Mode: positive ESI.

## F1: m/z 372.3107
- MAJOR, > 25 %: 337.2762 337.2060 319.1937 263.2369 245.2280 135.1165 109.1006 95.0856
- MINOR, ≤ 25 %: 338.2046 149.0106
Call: Ion formula C21H42NO4+; adduct and structure open. It comes off at 458 s.

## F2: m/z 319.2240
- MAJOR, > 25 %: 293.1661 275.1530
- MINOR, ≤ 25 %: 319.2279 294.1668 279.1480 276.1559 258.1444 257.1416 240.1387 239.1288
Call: Ion formula C18H32NaO3+; adduct and structure open. Another ion of the same compound would help confirm this. Much of the strong signal is not assigned to this ion. It comes off at 417 s.

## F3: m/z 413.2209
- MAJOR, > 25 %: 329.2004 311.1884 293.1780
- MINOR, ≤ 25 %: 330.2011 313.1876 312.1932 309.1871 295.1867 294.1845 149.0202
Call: Formula candidates: C19H33N4O4S+ (76% of fragment height). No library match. It comes off at 447 s.

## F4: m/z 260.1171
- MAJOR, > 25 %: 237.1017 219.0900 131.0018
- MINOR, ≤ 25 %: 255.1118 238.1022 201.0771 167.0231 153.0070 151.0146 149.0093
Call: Reads as metal adduct ion. A better scan would help confirm this. (p = 0.71). It comes off at 308 s.

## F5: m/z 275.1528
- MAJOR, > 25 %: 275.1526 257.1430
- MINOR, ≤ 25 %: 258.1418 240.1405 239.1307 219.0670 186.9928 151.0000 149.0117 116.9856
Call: Mass differences fit H2O to 257.1430, 2 H2O to 239.1307. Formula: undetermined. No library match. It comes off at 420 s.

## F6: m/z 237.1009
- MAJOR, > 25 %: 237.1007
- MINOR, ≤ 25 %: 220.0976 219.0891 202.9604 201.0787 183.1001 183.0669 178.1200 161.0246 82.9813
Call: Best ion formula, uncertain: C15H13N2O+. A better scan would help confirm this. It comes off at 308 s.

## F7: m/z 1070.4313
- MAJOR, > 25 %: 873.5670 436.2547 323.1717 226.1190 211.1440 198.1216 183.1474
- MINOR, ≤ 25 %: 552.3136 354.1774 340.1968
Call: Formula: undetermined. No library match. It comes off at 323 s.

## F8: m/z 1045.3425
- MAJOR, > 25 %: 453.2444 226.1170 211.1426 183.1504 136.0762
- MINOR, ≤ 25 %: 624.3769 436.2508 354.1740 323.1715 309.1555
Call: Fragments with one fitting formula: 136.0762 C8H10NO+. Formula: undetermined. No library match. It comes off at 306 s.

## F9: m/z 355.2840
- MAJOR, > 25 %: 263.2373 [C18H31O+ (loss of C3H8O3)] 189.1615 161.1320 [C12H17+] 147.1167 [C11H15+] 133.1004 [C10H13+] 123.1170 [C9H15+] 109.1019 [C8H13+] 95.0852 [C7H11+] 93.0690 [C7H9+] 81.0702 [C6H9+]
Call: C21H39O4+; most likely C21H38O4 as [M+H]+. No structure assigned. (p = 0.91). It comes off at 453 s.

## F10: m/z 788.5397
- MAJOR, > 25 %: 603.5342 [C39H71O4+] 184.0728 [C5H15NO4P+]
- MINOR, ≤ 25 %: 772.8636 605.5488 [C39H73O4+] 604.5388 [C35H75NO4P+] 350.2688 [C21H36NO3+] 337.2830 263.2392 185.0738 125.0029
Call: Probably PS 36:2, C42H78NO10P, as [M+H]+. (p = 0.76). It comes off at 412 s.

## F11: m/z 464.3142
- MAJOR, > 25 %: 292.2992 [C20H38N+]
- MINOR, ≤ 25 %: 464.3171 [precursor] 446.2926 331.8303 311.3105 310.3102 [C20H40NO+] 301.1671 293.2997 250.2659 229.0725
Call: A weak lead: LPE O-18:2, C23H46NO6P, [M+H]+. (p = 0.59). It comes off at 409 s.

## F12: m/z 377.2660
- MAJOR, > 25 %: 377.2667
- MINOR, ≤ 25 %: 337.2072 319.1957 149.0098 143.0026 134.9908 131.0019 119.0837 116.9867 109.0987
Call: Ion formula C21H38NaO4+; adduct and structure open. Another ion of the same compound would help confirm this. It comes off at 459 s.

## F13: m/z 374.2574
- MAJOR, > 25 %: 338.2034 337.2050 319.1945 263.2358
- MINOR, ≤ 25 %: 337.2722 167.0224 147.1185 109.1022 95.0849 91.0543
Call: Fragments with one fitting formula: 95.0849 C7H11+, 91.0543 C7H7+. Formula: undetermined. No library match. It comes off at 458 s.

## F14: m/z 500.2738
- MAJOR, > 25 %: 457.2319 [C21H39NaO7P+ (loss of C2H5N)]
- MINOR, ≤ 25 %: 500.2805 458.2379 439.2191 [C21H37NaO6P+ (loss of C2H7NO)] 377.2696 362.2695 [C22H36NO3+] 338.2812 337.2761 195.0030 [C3H9NaO6P+] 178.1802
Call: Probably LPE 18:2, C23H44NO7P, as [M+Na]+. (p = 0.76). It comes off at 376 s.

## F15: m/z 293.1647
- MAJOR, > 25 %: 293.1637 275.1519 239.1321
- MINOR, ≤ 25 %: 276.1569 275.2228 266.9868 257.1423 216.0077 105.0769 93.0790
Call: Mass differences fit 2 H2O to 257.1423, 3 H2O to 239.1321. Formula: undetermined. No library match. It comes off at 419 s.

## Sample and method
Sample origin: Homo sapiens
Acquired on: maXis
Method: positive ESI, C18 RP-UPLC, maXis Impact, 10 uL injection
Material: breast milk
Clinical group: healthy
Extract: methanol-water (4:1)
